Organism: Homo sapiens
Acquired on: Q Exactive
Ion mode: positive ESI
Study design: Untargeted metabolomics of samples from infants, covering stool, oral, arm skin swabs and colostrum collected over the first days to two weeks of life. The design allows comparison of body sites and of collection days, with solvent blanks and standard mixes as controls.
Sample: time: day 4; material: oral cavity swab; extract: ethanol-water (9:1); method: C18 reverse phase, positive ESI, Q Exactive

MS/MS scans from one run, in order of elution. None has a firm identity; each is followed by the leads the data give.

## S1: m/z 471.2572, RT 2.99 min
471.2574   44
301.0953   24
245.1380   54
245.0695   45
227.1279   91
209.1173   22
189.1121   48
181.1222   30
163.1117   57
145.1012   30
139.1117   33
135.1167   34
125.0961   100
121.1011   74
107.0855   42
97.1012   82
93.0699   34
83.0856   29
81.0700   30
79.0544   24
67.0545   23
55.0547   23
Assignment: Tentative composition C24H39O9+. Confidence 0.88.
Fragment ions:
55.0547 C4H7+
67.0545 C5H7+
79.0544 C6H7+
81.0700 C6H9+
83.0856 C6H11+
93.0699 C7H9+
97.1012 C7H13+
107.0855 C8H11+
135.1167 C10H15+
139.1117 C9H15O+
145.1012 C11H13+
163.1117 C11H15O+
181.1222 C11H17O2+
189.1121 C9H17O4+
209.1173 C12H17O3+
227.1279 C12H19O4+
245.1380 C12H21O5+
471.2574 precursor

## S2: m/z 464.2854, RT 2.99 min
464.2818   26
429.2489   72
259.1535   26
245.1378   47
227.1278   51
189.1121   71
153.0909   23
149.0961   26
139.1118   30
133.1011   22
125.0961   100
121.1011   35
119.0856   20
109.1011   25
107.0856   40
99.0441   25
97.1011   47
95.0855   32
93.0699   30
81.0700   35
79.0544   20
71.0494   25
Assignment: Tentative composition C22H42NO9+.
Fragment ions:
71.0494 C4H7O+
79.0544 C6H7+
81.0700 C6H9+
93.0699 C7H9+
95.0855 C7H11+
97.1011 C7H13+
99.0441 C5H7O2+
107.0856 C8H11+
109.1011 C8H13+
119.0856 C9H11+
133.1011 C10H13+
139.1118 C9H15O+
149.0961 C10H13O+
153.0909 C9H13O2+
189.1121 C9H17O4+
227.1278 C12H19O4+
245.1378 C12H21O5+
259.1535 C13H23O5+
429.2489 C22H37O8+ (H2O + NH3 lost)
464.2818 precursor

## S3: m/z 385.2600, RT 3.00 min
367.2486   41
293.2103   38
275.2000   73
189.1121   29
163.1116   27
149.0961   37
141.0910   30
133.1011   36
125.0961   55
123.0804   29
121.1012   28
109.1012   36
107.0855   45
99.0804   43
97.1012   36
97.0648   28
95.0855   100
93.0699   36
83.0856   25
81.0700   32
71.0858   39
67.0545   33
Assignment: Tentative composition C21H37O6+. Confidence 0.56.
Fragment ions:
67.0545 C5H7+
71.0858 C5H11+
81.0700 C6H9+
83.0856 C6H11+
93.0699 C7H9+
95.0855 C7H11+
97.0648 C6H9O+
97.1012 C7H13+
99.0804 C6H11O+
107.0855 C8H11+
109.1012 C8H13+
133.1011 C10H13+
141.0910 C8H13O2+
149.0961 C10H13O+
163.1116 C11H15O+
189.1121 C9H17O4+
275.2000 C18H27O2+
293.2103 C18H29O3+ (C3H8O3 lost)
367.2486 C21H35O5+ (H2O lost)

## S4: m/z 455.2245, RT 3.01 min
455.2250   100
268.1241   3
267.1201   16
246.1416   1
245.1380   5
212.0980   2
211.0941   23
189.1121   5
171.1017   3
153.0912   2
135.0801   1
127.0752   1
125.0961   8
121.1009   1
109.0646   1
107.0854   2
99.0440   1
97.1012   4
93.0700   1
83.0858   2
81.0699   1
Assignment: Tentative composition C21H36NaO9+.
Fragment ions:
81.0699 C6H9+
83.0858 C6H11+
93.0700 C7H9+
97.1012 C7H13+
99.0440 C5H7O2+
107.0854 C8H11+
109.0646 C7H9O+
127.0752 C7H11O2+
135.0801 C9H11O+
153.0912 C9H13O2+
171.1017 C9H15O3+
189.1121 C9H17O4+
211.0941 C9H16NaO4+
245.1380 C12H21O5+
267.1201 C12H20NaO5+
455.2250 precursor

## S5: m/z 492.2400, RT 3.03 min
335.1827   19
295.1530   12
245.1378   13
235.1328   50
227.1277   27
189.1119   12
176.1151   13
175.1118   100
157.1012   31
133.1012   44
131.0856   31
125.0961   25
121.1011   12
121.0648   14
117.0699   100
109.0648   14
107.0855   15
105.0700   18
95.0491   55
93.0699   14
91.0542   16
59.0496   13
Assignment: Ion C22H38NO11+, likely [M+NH4]+ of C22H34O11; structure open. A better scan would help confirm this. Confidence 0.77.
Fragment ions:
59.0496 C3H7O+
91.0542 C7H7+
93.0699 C7H9+
95.0491 C6H7O+
105.0700 C8H9+
107.0855 C8H11+
109.0648 C7H9O+
117.0699 C9H9+
121.0648 C8H9O+
131.0856 C10H11+
133.1012 C10H13+
157.1012 C12H13+
175.1118 C12H15O+
189.1119 C9H17O4+
227.1277 C12H19O4+
235.1328 C14H19O3+
245.1378 C12H21O5+
295.1530 C16H23O5+
335.1827 C19H27O5+

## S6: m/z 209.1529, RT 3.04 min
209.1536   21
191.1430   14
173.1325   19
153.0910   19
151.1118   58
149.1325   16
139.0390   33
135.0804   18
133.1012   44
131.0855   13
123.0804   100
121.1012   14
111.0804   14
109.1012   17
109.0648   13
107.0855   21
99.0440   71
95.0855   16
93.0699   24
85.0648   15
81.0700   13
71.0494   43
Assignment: Ion C13H21O2+, likely [M+H]+ of C13H20O2; structure open. Confidence 0.79.
Fragment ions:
71.0494 C4H7O+
81.0700 C6H9+
85.0648 C5H9O+
93.0699 C7H9+
95.0855 C7H11+
99.0440 C5H7O2+
107.0855 C8H11+
109.0648 C7H9O+
109.1012 C8H13+
111.0804 C7H11O+ (C6H10O lost)
131.0855 C10H11+ (C3H10O2 lost)
133.1012 C10H13+ (C3H8O2 lost)
135.0804 C9H11O+ (C4H10O lost)
149.1325 C11H17+ (C2H4O2 lost)
151.1118 C10H15O+ (C3H6O lost)
153.0910 C9H13O2+ (C4H8 lost)
173.1325 C13H17+ (2 H2O lost)
191.1430 C13H19O+ (H2O lost)
209.1536 precursor
Chance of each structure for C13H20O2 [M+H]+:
CC(=O)C=CC12OC1(C)CCCC2(C)C 0.11
3,5,5-trimethyl-4-(3-oxobutyl)cyclohex-2-en-1-one, CC(=O)CCC1C(C)=CC(=O)CC1(C)C 0.09
something else 0.80

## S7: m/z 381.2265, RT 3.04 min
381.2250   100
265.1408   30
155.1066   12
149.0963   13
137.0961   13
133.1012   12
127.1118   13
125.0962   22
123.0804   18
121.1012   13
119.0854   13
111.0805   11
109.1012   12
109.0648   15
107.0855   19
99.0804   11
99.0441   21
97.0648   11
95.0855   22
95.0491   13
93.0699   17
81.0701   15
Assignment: Tentative composition C21H33O6+. A better scan would help confirm this. Confidence 0.82.
Fragment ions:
81.0701 C6H9+
93.0699 C7H9+
95.0491 C6H7O+
95.0855 C7H11+
97.0648 C6H9O+
99.0441 C5H7O2+
99.0804 C6H11O+
107.0855 C8H11+
109.0648 C7H9O+
109.1012 C8H13+
111.0805 C7H11O+
119.0854 C9H11+
127.1118 C8H15O+
133.1012 C10H13+
137.0961 C9H13O+
149.0963 C10H13O+
155.1066 C9H15O2+
381.2250 precursor

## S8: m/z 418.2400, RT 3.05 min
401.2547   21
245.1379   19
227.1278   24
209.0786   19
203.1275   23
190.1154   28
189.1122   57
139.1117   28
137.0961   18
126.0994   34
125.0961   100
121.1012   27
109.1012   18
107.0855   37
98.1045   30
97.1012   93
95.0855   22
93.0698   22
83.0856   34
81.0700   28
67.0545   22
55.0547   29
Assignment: Fragments with one fitting formula: 109.1012 C8H13+, 107.0855 C8H11+, 97.1012 C7H13+, 95.0855 C7H11+, 93.0698 C7H9+, 83.0856 C6H11+, 81.0700 C6H9+, 67.0545 C5H7+, 55.0547 C4H7+.

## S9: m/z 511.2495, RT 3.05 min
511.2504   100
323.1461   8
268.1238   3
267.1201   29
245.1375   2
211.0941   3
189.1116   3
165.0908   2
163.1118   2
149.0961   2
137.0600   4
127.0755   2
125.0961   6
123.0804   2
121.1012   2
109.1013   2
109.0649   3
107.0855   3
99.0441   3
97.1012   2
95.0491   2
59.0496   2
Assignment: Tentative composition C24H40NaO10+. Confidence 0.78.
Fragment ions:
59.0496 C3H7O+
95.0491 C6H7O+
97.1012 C7H13+
99.0441 C5H7O2+
107.0855 C8H11+
109.0649 C7H9O+
109.1013 C8H13+
127.0755 C7H11O2+
137.0600 C8H9O2+
149.0961 C10H13O+
163.1118 C11H15O+
165.0908 C10H13O2+
189.1116 C9H17O4+
211.0941 C9H16NaO4+
267.1201 C12H20NaO5+
323.1461 C15H24NaO6+
511.2504 precursor

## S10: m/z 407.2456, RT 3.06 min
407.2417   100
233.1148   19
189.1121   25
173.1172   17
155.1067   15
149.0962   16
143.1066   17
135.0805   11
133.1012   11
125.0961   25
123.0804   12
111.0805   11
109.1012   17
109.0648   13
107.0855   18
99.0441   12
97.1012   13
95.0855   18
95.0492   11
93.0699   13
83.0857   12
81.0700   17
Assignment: Fragments with one fitting formula: 133.1012 C10H13+, 109.1012 C8H13+, 107.0855 C8H11+, 97.1012 C7H13+, 95.0855 C7H11+, 93.0699 C7H9+, 83.0857 C6H11+, 81.0700 C6H9+.

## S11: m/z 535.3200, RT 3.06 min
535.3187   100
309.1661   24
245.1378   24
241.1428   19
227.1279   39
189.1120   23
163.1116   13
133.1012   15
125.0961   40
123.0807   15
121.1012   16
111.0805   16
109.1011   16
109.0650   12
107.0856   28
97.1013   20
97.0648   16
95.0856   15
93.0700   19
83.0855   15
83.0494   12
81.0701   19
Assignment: Fragments with one fitting formula: 133.1012 C10H13+, 109.1011 C8H13+, 107.0856 C8H11+, 97.1013 C7H13+, 95.0856 C7H11+, 93.0700 C7H9+, 83.0855 C6H11+, 81.0701 C6H9+.

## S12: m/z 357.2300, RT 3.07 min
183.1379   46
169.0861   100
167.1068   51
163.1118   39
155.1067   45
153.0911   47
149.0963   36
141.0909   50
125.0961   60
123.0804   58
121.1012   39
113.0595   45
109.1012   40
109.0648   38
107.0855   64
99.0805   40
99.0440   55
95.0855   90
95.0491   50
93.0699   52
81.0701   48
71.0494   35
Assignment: Fragments with one fitting formula: 109.1012 C8H13+, 107.0855 C8H11+, 95.0855 C7H11+, 93.0699 C7H9+, 81.0701 C6H9+.

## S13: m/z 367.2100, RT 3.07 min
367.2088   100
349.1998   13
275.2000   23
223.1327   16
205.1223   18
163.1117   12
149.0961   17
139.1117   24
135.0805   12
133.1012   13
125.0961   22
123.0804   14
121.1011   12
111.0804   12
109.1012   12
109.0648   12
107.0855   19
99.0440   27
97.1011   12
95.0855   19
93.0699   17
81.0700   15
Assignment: Tentative composition C20H31O6+. Confidence 0.67.
Fragment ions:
81.0700 C6H9+
93.0699 C7H9+
95.0855 C7H11+
97.1011 C7H13+
99.0440 C5H7O2+
107.0855 C8H11+
109.0648 C7H9O+
109.1012 C8H13+
111.0804 C7H11O+
133.1012 C10H13+
135.0805 C9H11O+
139.1117 C9H15O+
149.0961 C10H13O+
163.1117 C11H15O+
205.1223 C13H17O2+
223.1327 C13H19O3+
275.2000 C18H27O2+ (C2H4O4 lost)
349.1998 C20H29O5+ (H2O lost)
367.2088 precursor

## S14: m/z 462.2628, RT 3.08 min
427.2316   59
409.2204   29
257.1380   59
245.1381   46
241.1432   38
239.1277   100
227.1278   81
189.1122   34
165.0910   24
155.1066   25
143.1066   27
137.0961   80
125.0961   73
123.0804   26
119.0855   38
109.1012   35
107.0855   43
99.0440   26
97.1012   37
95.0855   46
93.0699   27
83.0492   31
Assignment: Fragments with one fitting formula: 119.0855 C9H11+, 109.1012 C8H13+, 107.0855 C8H11+, 97.1012 C7H13+, 95.0855 C7H11+, 93.0699 C7H9+.

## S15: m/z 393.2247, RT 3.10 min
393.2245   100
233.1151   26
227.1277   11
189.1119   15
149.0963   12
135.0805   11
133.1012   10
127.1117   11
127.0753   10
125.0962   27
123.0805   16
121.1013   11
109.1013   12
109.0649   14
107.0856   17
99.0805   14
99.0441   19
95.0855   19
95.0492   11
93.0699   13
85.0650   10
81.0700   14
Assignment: Fragments with one fitting formula: 133.1012 C10H13+, 109.1013 C8H13+, 107.0856 C8H11+, 95.0855 C7H11+, 93.0699 C7H9+, 81.0700 C6H9+.

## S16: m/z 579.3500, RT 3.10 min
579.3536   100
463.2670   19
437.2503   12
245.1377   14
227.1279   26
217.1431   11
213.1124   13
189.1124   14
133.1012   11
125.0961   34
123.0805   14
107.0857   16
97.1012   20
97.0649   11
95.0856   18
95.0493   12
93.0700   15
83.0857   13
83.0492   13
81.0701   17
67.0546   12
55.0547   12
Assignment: Fragments with one fitting formula: 133.1012 C10H13+, 107.0857 C8H11+, 97.1012 C7H13+, 95.0856 C7H11+, 93.0700 C7H9+, 83.0857 C6H11+, 81.0701 C6H9+, 67.0546 C5H7+, 55.0547 C4H7+.

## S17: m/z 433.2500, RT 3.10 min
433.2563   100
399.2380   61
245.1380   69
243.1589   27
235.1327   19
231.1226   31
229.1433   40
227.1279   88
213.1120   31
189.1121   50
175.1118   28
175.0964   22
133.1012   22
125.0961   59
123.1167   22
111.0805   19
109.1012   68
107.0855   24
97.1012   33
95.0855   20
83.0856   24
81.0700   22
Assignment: Fragments with one fitting formula: 133.1012 C10H13+, 123.1167 C9H15+, 109.1012 C8H13+, 107.0855 C8H11+, 97.1012 C7H13+, 95.0855 C7H11+, 83.0856 C6H11+, 81.0700 C6H9+.

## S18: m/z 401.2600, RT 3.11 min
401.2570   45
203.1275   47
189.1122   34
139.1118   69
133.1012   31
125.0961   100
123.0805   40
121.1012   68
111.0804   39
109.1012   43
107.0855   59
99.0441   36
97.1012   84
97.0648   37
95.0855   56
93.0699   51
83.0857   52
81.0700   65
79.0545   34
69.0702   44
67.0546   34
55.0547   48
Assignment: Fragments with one fitting formula: 133.1012 C10H13+, 109.1012 C8H13+, 107.0855 C8H11+, 97.1012 C7H13+, 95.0855 C7H11+, 93.0699 C7H9+, 83.0857 C6H11+, 81.0700 C6H9+, 79.0545 C6H7+, 69.0702 C5H9+, 67.0546 C5H7+, 55.0547 C4H7+.

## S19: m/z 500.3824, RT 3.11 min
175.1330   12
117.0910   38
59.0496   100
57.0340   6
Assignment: [M+NH4]+ of C24H50O9, probably PPG (8), CC(O)COC(C)COC(C)COC(C)COC(C)COC(C)COC(C)COC(C)CO. Confidence 0.70.
Fragment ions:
57.0340 C3H5O+
59.0496 C3H7O+
117.0910 C6H13O2+
175.1330 C9H19O3+
Chance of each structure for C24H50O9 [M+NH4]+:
PPG (8), CC(O)COC(C)COC(C)COC(C)COC(C)COC(C)COC(C)COC(C)CO 0.70
CC(O)COC(C)COC(C)COC(C)COCC(C)OCC(C)OCC(C)OCC(C)O 0.06
something else 0.24

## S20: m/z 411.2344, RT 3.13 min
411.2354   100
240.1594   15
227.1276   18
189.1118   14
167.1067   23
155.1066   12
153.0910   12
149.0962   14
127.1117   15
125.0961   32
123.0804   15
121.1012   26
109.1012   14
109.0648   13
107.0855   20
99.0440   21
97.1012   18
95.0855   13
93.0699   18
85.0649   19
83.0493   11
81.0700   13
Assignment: Tentative composition C22H35O7+. A better scan would help confirm this. Confidence 0.81.
Fragment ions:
81.0700 C6H9+
83.0493 C5H7O+
85.0649 C5H9O+
93.0699 C7H9+
95.0855 C7H11+
97.1012 C7H13+
99.0440 C5H7O2+
107.0855 C8H11+
109.0648 C7H9O+
109.1012 C8H13+
127.1117 C8H15O+
149.0962 C10H13O+
153.0910 C9H13O2+
155.1066 C9H15O2+
167.1067 C10H15O2+
189.1118 C9H17O4+
227.1276 C12H19O4+
411.2354 precursor

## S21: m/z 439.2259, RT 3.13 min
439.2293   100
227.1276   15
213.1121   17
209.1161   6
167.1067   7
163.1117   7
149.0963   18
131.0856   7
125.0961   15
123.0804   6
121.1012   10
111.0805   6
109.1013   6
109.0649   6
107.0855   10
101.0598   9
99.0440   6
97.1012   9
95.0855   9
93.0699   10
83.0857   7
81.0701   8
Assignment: Tentative composition C21H36NaO8+. A better scan would help confirm this. Confidence 0.64.
Fragment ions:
81.0701 C6H9+
83.0857 C6H11+
93.0699 C7H9+
95.0855 C7H11+
97.1012 C7H13+
99.0440 C5H7O2+
101.0598 C5H9O2+
107.0855 C8H11+
109.0649 C7H9O+
109.1013 C8H13+
111.0805 C7H11O+
131.0856 C10H11+
149.0963 C10H13O+
163.1117 C11H15O+
167.1067 C10H15O2+
213.1121 C11H17O4+
227.1276 C12H19O4+
439.2293 precursor

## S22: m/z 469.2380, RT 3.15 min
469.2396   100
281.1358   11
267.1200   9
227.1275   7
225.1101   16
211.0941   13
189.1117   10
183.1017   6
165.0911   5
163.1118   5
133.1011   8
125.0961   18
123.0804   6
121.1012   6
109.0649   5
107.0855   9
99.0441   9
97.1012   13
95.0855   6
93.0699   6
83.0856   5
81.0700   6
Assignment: Tentative composition C22H38NaO9+. Confidence 0.65.
Fragment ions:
81.0700 C6H9+
83.0856 C6H11+
93.0699 C7H9+
95.0855 C7H11+
97.1012 C7H13+
99.0441 C5H7O2+
107.0855 C8H11+
109.0649 C7H9O+
133.1011 C10H13+
163.1118 C11H15O+
165.0911 C10H13O2+
183.1017 C10H15O3+
189.1117 C9H17O4+
211.0941 C9H16NaO4+
225.1101 C10H18NaO4+
227.1275 C12H19O4+
267.1200 C12H20NaO5+
281.1358 C13H22NaO5+
469.2396 precursor
